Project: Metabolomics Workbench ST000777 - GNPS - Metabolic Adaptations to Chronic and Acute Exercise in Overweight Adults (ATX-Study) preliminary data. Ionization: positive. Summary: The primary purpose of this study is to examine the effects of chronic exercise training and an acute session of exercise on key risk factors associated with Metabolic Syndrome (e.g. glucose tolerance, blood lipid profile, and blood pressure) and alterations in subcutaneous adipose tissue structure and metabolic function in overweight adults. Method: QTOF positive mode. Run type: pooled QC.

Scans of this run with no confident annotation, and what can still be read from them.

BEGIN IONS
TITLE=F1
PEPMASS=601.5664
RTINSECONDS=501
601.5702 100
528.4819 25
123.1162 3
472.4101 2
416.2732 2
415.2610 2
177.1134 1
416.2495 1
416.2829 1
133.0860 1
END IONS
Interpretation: Formula candidates: C39H73N2O2+ (34% of fragment height). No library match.

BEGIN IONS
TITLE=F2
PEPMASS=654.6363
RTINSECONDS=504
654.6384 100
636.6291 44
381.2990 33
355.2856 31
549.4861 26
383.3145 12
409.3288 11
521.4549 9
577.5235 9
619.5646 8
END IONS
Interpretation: Precursor loses H2O to 636.6291. Formula: undetermined. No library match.

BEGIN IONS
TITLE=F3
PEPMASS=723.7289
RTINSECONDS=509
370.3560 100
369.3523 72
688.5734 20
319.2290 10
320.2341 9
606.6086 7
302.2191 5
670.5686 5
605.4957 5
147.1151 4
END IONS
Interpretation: Formula candidates: C46H95N2O3+ (65% of fragment height). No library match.

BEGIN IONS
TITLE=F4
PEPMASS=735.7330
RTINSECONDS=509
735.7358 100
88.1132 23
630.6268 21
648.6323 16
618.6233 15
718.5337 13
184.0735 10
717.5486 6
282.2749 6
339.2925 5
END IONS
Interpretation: Fragments with one fitting formula: 88.1132 C5H14N+. Formula: undetermined. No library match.

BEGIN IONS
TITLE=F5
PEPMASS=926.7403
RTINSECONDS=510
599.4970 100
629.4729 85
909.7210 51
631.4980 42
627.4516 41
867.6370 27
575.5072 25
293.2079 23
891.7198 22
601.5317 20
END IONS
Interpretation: The ion is C55H101NNaO8+. Another ion of the same compound would help confirm this.

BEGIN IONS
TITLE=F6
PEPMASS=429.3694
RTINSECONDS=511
429.3734 100 precursor
165.0914 30 C10H13O2+
369.2073 11
102.1245 6
88.1146 4
103.1304 2
END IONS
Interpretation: Best ion formula, uncertain: C29H49O2+. This scan alone may not settle the call.

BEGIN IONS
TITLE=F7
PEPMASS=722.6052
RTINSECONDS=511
369.3513 100 C27H45+
722.6060 67 precursor
282.2794 12 C18H36NO+
175.1476 6
607.5635 6
301.2199 5
581.5373 4
243.2120 4 C18H27+
319.2311 4
233.2331 4
END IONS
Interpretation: C47H80NO4+; most likely C47H76O4 as [M+NH4]+. No structure assigned. Likely class: Steroids and steroid derivatives.

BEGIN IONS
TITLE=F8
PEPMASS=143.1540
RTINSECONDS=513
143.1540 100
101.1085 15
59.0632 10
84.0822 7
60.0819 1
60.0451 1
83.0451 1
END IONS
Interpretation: C8H19N2+; most likely C8H18N2 as [M+H]+. No structure assigned.

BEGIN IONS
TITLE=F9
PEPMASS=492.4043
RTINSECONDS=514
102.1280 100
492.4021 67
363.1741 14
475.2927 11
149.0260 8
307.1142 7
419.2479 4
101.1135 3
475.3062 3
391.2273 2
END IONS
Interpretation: Fragments with one fitting formula: 102.1280 C6H16N+. Formula candidates: C30H54NO4+ (44% of fragment height). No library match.

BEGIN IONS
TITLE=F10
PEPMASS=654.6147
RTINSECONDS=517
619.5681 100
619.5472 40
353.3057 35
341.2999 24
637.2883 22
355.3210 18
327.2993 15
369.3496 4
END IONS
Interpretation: The ion is C42H81NNaO2+. Another ion of the same compound would help confirm this.

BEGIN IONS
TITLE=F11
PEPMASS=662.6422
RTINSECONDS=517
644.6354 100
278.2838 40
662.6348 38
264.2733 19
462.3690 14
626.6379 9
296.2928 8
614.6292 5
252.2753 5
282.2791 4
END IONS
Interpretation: Precursor loses H2O to 644.6354. Formula candidates: C43H84NO3+ (45% of fragment height). Top candidate: [M+H]+ of C43H83NO3. Under C43H84NO3+: assigned ions: 644.6354 C43H82NO2+, 278.2838 C19H36N+. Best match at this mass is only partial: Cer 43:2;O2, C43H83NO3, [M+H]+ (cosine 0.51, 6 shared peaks).

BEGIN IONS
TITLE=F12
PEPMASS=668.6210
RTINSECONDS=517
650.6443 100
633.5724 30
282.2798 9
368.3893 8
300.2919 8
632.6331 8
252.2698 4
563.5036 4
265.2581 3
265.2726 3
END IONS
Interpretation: The ion is C41H82NO5+.

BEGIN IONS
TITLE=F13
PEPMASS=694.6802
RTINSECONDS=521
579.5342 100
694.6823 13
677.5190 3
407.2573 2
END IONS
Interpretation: Reads as inorganic or metal-containing ion.

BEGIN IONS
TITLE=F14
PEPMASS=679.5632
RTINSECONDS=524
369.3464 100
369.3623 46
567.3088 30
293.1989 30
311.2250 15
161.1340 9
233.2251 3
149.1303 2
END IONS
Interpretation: The ion is C45H75O4+. This scan alone may not settle the call. Some main peaks are unassigned, so the spectrum may be mixed.

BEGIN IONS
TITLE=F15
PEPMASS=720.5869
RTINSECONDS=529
369.3510 100
720.5935 51 precursor
579.5361 33
313.1425 11 C17H22NaO4+
391.2796 10
335.2290 9
579.5645 9
703.5762 8
703.5512 7
243.2159 4
END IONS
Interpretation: Best ion formula, uncertain: C45H79NNaO4+. Another ion of the same compound would help confirm this.

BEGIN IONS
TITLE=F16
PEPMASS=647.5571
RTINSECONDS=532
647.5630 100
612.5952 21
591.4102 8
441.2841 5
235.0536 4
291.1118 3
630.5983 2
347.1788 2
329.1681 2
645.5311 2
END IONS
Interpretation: The ion is C39H76NaO5+. Another ion of the same compound would help confirm this.

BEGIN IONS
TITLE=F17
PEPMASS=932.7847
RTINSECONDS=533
932.7897 100 precursor
897.7475 24
615.4997 15 C39H67O5+
603.5335 14 C39H71O4+
879.7397 8
533.4235 8 C33H57O5+
493.3894 7 C30H53O5+
797.6592 7
613.4854 7
897.7833 6 C57H103NO6+•
END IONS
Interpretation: The ion is C57H106NO8+. Likely class: Glycerolipids.

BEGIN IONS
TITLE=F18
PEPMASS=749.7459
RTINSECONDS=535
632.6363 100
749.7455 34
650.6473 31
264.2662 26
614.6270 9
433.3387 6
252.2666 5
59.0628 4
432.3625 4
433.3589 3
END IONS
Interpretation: Formula candidates: C48H97N2O3+ (39% of fragment height). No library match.

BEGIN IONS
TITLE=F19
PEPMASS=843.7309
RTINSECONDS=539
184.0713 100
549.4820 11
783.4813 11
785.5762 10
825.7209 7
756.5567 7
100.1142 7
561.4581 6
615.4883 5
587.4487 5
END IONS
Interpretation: Best ion formula, uncertain: C49H100N2O6P+. This scan alone may not settle the call.

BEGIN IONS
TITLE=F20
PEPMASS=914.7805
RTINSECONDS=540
879.7441 100 C57H99O6+
597.4865 16 C39H65O4+
599.5057 11 C39H67O4+
601.5192 8 C39H69O4+
861.7208 5
856.7049 3
832.5935 2
261.2194 2
604.5339 2
END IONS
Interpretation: Best ion formula, uncertain: C57H104NO7+.

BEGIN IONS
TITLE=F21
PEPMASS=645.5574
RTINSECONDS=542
369.3507 100 C27H45+
367.3305 10
277.2181 7 C18H29O2+
628.4542 5
147.1175 4 C11H15+
247.2397 4
459.2780 4
273.2562 4
243.2145 4
460.2994 3
END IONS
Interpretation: A weak lead: CE 18:4, C45H72O2, [M+H]+. This scan alone may not settle the call.

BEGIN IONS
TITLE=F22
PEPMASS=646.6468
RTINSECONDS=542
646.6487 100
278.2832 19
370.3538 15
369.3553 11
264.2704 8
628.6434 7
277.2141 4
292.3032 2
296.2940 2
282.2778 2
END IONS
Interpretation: The ion is C43H84NO2+. This scan alone may not settle the call.

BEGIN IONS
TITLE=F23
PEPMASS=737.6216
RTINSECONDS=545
520.4548 100 C36H58NO+
432.2870 73
519.4338 72 C35H55N2O+
579.5351 63 C37H71O4+
59.0619 37
577.5195 34 C37H69O4+
370.3450 20
180.0010 19
59.0687 11
519.4570 8 C37H59O+
END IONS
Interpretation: Best ion formula, uncertain: C47H81N2O4+. Another ion of the same compound would help confirm this.

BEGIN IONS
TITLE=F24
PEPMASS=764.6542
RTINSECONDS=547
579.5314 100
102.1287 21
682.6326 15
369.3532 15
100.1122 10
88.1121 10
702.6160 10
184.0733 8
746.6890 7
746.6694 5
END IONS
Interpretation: Fragments with one fitting formula: 102.1287 C6H16N+, 100.1122 C6H14N+, 88.1121 C5H14N+. Formula: undetermined. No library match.

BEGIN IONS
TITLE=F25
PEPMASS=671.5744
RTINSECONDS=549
369.3515 100 C27H45+
671.5756 86 precursor
303.2336 11 C20H31O2+
367.3402 5
243.2107 5 C18H27+
147.1170 4 C11H15+
383.3002 4
175.1462 4
161.1319 3
149.1347 3
END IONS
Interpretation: Likely the lipid CE 20:5 (C47H74O2, [M+H]+).

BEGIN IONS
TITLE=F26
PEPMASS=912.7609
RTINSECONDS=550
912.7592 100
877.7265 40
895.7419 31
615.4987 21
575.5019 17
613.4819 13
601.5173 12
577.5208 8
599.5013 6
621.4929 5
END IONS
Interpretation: Precursor loses NH3 to 895.7419, H2O + NH3 to 877.7265. Formula: undetermined. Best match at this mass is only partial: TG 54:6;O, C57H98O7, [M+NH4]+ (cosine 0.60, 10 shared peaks). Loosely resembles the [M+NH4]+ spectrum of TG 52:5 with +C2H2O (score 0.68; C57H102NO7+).

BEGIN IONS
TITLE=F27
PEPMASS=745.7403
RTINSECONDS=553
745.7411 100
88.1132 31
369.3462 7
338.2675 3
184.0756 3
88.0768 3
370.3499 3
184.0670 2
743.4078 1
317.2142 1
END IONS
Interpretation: Fragments with one fitting formula: 88.1132 C5H14N+, 88.0768 C4H10NO+. Formula: undetermined. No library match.

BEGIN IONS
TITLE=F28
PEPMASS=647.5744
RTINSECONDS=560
647.5769 100 precursor
369.3546 13 C27H45+
279.2322 5 C18H31O2+
257.1019 4
359.2950 3 C24H39O2+
549.4605 2
371.2921 2
367.3292 1
591.3919 1
123.1174 1 C9H15+
END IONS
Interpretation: C45H75O2+; most likely C45H74O2 as [M+H]+. No structure assigned. Likely class: Steroids and steroid derivatives.

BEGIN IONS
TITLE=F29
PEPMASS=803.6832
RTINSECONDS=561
413.2665 100 C21H37N2O6+
803.6858 35 precursor
743.4570 4
597.4833 3
184.0739 2
59.0625 2
END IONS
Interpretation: Best ion formula, uncertain: C49H91N2O6+. Another ion of the same compound would help confirm this.

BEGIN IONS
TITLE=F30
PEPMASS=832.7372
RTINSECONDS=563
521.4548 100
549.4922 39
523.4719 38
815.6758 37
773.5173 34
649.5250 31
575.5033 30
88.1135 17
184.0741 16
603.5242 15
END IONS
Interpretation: Best ion formula, uncertain: C52H98NO6+. This scan alone may not settle the call.

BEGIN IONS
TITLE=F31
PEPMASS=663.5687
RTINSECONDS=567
369.3514 100 C27H45+
295.2276 26 C18H31O3+
663.5721 26 precursor
277.2155 16
161.1318 4
607.3866 3
147.1168 3
495.2654 3
243.2104 2
135.1176 2
END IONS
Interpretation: C45H75O3+; most likely C45H74O3 as [M+H]+. No structure assigned. Likely class: Steroids and steroid derivatives.
Structure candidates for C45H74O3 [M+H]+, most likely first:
  0.14 CCCCCc1oc(CCCCCCC(=O)OC2CCC3(C)C(=CCC4C3CCC3(C)C(C(C)CCCC(C)C)CCC43)C2)c(C)c1C
  0.86 something else

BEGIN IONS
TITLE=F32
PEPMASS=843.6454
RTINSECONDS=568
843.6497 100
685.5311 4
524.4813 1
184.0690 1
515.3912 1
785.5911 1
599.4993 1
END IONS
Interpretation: Best ion formula, uncertain: C53H88NaO6+. Another ion of the same compound would help confirm this.

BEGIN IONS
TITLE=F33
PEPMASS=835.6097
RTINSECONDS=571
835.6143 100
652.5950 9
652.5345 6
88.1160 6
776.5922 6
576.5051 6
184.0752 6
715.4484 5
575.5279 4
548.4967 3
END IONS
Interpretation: Best ion formula, uncertain: C49H85N2NaO5P+. Another ion of the same compound would help confirm this.

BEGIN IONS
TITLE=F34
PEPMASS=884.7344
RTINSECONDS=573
884.7393 100 precursor
575.5036 37 C37H67O4+
573.4890 18 C37H65O4+
867.7050 9
601.5274 2
625.5177 2 C41H69O4+
577.5208 1
184.0753 1
88.1144 1
849.7128 1
END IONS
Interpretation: Best ion formula, uncertain: C55H98NO7+.
